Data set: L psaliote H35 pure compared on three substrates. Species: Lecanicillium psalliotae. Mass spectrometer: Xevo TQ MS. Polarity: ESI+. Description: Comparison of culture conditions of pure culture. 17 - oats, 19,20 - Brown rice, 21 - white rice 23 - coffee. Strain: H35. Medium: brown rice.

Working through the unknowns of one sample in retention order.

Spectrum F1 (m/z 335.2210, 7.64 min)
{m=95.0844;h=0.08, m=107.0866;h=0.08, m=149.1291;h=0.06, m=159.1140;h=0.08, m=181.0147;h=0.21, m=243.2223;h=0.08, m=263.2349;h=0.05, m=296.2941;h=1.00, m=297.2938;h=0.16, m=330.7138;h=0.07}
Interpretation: Tentative composition C18H32NaO4+. The call may need more than this one scan. Much of the strong signal is not assigned to this ion.

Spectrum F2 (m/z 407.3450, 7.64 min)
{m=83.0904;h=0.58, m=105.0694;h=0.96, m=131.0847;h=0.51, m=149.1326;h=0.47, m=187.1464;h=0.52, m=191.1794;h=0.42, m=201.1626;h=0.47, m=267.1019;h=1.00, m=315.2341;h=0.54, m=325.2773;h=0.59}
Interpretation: Fragments with one fitting formula: 149.1326 C11H17+, 105.0694 C8H9+. Formula: undetermined. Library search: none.

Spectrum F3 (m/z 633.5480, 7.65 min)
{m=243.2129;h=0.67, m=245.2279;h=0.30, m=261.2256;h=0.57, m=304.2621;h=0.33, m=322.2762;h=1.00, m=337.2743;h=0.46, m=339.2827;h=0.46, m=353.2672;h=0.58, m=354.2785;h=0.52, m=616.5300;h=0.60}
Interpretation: Tentative composition C40H73O5+.

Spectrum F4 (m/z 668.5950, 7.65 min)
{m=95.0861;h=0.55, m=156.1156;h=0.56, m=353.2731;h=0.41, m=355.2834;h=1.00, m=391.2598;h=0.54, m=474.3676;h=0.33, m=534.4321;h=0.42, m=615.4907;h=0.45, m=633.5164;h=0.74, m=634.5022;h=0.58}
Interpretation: Fragments with one fitting formula: 95.0861 C7H11+. Formula: undetermined. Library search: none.

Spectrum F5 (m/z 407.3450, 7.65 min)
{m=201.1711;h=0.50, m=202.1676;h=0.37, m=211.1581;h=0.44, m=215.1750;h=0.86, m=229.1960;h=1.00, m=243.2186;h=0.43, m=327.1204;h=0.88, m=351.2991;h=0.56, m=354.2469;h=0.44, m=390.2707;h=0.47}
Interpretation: Formula: undetermined. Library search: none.

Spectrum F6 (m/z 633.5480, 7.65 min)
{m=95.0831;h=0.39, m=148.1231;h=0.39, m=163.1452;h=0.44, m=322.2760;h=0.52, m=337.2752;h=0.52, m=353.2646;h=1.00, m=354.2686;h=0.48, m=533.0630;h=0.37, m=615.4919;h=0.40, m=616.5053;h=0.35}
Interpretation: Tentative composition C40H73O5+. Much of the strong signal is not assigned to this ion.

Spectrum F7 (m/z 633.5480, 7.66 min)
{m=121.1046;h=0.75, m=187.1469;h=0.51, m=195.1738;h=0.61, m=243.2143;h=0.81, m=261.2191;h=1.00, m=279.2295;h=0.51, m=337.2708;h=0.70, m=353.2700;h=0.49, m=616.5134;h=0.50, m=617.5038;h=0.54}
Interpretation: Formula: undetermined. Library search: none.

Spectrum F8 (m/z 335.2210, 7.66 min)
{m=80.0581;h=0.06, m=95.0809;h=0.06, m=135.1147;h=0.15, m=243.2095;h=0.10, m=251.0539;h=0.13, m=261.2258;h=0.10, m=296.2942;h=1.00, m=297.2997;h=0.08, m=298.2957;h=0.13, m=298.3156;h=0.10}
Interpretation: Tentative composition C18H32NaO4+. The call may need more than this one scan. Much of the strong signal is not assigned to this ion.

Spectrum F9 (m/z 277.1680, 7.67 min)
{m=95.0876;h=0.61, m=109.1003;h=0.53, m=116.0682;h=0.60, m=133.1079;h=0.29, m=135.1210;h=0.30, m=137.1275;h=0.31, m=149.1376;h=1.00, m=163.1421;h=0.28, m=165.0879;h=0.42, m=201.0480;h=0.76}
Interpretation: Formula: undetermined. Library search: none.

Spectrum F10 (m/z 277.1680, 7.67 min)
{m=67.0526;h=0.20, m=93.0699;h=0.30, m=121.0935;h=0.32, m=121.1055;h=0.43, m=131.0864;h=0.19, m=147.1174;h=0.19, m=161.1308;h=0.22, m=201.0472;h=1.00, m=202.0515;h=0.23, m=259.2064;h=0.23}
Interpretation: Fragments with one fitting formula: 147.1174 C11H15+, 131.0864 C10H11+, 93.0699 C7H9+. Formula: undetermined. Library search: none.

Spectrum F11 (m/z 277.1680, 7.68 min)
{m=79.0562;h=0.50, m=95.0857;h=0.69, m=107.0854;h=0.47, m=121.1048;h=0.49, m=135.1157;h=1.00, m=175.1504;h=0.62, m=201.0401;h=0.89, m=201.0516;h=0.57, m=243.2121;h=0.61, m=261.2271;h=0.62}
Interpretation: Fragments with one fitting formula: 107.0854 C8H11+, 95.0857 C7H11+. Formula: undetermined. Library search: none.

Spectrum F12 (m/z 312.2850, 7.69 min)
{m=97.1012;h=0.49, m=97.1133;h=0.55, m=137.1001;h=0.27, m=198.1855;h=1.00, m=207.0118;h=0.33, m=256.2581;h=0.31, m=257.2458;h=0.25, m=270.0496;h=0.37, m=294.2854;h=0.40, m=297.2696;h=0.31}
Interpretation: Fragments with one fitting formula: 97.1012 C7H13+. Formula: undetermined. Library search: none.

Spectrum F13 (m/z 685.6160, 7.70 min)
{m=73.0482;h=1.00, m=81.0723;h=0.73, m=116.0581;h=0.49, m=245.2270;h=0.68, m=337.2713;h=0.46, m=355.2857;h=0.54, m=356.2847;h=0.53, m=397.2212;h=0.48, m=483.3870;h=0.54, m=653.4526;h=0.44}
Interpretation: Tentative composition C45H81O4+. Much of the strong signal is not assigned to this ion.

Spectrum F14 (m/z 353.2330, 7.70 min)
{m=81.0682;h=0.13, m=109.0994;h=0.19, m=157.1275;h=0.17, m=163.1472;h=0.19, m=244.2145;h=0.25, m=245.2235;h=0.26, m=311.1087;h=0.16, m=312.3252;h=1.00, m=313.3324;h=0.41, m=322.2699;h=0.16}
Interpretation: Tentative composition C20H33O5+. Much of the strong signal is not assigned to this ion.

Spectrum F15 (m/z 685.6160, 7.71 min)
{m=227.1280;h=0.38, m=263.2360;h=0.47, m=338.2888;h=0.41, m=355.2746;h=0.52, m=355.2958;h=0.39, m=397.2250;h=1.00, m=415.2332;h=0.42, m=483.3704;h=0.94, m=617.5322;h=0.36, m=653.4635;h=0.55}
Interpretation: Tentative composition C45H81O4+. Much of the strong signal is not assigned to this ion.

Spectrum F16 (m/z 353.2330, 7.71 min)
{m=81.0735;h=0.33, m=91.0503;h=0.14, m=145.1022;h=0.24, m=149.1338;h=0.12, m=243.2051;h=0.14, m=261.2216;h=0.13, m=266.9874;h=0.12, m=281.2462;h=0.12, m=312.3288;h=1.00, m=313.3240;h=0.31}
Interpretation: Tentative composition C20H33O5+. Much of the strong signal is not assigned to this ion.

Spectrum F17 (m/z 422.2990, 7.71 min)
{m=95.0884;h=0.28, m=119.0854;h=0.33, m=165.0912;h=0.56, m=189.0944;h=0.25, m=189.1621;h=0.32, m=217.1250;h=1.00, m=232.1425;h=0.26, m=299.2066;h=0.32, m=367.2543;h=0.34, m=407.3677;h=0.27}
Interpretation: Fragments with one fitting formula: 119.0854 C9H11+. Formula: undetermined. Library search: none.

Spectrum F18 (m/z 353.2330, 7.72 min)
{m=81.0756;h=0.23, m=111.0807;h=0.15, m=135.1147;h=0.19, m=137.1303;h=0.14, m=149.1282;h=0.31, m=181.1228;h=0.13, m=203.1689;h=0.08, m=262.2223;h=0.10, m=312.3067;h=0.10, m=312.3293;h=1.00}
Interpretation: Tentative composition C20H33O5+. Much of the strong signal is not assigned to this ion.

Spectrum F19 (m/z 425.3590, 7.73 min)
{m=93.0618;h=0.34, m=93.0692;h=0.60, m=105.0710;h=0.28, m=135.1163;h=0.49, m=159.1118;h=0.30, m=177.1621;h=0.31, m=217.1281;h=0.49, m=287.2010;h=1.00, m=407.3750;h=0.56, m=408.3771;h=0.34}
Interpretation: Formula: undetermined. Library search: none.

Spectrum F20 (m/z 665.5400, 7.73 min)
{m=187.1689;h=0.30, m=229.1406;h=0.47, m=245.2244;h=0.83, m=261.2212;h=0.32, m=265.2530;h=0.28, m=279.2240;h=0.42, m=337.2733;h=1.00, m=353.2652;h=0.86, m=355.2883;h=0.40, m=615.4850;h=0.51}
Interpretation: Formula: undetermined. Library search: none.

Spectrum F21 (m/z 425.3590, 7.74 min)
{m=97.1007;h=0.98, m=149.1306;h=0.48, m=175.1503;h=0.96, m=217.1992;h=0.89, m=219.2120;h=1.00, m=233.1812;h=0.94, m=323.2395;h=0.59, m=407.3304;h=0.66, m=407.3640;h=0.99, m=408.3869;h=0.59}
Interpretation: Fragments with one fitting formula: 97.1007 C7H13+. Formula: undetermined. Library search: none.

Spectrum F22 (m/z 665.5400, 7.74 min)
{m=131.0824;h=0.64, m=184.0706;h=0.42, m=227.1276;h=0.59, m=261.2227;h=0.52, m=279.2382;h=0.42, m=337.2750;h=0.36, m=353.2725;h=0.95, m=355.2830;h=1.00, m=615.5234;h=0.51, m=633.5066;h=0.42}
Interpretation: Formula: undetermined. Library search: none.

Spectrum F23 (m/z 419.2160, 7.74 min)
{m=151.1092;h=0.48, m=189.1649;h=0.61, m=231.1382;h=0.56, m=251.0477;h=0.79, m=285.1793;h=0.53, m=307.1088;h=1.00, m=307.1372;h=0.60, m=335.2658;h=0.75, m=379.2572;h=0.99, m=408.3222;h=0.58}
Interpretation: Formula: undetermined. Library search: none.

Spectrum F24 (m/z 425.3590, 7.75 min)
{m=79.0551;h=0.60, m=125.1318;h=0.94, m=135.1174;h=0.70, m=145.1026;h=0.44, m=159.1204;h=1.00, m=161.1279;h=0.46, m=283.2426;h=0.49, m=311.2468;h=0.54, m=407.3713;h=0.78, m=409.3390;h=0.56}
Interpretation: Fragments with one fitting formula: 135.1174 C10H15+, 79.0551 C6H7+. Formula: undetermined. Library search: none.

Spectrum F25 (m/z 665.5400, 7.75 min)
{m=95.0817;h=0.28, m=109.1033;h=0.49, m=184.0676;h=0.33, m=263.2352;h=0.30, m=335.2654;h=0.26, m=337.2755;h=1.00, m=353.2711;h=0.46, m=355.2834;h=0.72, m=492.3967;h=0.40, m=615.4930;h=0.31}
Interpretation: Formula: undetermined. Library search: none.

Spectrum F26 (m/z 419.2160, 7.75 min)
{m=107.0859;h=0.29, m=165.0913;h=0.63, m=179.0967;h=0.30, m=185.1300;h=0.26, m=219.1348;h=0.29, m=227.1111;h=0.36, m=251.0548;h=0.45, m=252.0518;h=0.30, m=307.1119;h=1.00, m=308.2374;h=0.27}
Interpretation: Fragments with one fitting formula: 107.0859 C8H11+. Formula: undetermined. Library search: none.

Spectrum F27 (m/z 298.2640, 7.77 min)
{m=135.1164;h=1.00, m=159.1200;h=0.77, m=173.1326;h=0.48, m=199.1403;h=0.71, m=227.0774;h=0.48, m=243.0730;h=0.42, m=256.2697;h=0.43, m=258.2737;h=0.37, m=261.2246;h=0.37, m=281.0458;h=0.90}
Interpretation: Formula: undetermined. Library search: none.

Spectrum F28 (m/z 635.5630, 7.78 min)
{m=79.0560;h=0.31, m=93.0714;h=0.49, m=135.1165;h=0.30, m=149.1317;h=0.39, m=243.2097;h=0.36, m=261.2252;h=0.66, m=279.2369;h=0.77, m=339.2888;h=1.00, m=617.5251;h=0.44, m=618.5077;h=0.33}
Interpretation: Tentative composition C40H75O5+.

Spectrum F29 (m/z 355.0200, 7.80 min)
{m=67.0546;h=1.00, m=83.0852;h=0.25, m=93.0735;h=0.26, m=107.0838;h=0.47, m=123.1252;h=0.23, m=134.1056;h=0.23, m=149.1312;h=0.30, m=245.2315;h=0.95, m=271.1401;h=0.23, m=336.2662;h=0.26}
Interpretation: Fragments with one fitting formula: 83.0852 C6H11+, 67.0546 C5H7+. Formula: undetermined. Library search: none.

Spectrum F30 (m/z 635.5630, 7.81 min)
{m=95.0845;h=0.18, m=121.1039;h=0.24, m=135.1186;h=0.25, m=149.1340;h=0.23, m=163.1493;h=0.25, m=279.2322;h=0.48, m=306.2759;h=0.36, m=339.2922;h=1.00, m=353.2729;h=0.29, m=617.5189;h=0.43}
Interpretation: Tentative composition C40H75O5+.

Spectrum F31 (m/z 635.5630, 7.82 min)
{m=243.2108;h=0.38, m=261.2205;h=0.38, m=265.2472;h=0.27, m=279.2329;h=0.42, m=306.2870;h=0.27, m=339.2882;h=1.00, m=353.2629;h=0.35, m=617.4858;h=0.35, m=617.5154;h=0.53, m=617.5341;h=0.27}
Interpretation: Tentative composition C40H75O5+.

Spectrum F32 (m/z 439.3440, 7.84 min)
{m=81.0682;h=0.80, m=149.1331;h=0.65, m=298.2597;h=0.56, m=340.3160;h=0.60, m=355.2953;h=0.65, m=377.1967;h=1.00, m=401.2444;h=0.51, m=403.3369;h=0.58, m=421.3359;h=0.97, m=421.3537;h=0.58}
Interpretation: Fragments with one fitting formula: 149.1331 C11H17+. Formula: undetermined. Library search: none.

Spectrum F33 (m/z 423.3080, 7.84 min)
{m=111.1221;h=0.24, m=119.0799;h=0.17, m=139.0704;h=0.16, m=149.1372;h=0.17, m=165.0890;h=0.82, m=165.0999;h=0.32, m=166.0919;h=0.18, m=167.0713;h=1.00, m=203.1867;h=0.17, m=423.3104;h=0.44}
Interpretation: Fragments with one fitting formula: 167.0713 C9H11O3+. Formula: undetermined. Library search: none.

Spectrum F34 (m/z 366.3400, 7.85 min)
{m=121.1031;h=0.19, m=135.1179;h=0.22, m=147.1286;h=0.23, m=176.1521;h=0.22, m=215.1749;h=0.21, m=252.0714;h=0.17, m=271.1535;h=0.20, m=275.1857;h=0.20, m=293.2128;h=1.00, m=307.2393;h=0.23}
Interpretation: Fragments with one fitting formula: 135.1179 C10H15+. Formula: undetermined. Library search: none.
